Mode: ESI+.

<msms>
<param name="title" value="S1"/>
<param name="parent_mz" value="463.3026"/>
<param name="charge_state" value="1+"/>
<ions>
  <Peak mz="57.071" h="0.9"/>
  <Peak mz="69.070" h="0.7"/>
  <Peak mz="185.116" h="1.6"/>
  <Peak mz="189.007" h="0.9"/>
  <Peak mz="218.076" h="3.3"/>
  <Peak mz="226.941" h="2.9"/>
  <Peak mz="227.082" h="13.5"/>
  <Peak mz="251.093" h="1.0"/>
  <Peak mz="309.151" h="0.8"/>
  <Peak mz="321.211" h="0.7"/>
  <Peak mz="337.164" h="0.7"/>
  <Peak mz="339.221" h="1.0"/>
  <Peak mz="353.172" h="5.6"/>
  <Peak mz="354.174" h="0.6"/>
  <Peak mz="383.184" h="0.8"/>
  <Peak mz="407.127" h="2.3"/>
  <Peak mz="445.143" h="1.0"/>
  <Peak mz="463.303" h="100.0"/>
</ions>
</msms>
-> Composition C25H44NaO6+; not identified further. Another ion of the same compound would help confirm this. Retention 19.2 min.

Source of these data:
Organism or sample type: Bathymodiolus brooksi
Mass spectrometer: Q Exactive
Preparation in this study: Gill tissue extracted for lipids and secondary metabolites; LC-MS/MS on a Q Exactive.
Material: gill tissue
Study: Bathymodiolus comp
Keywords: metabolomics
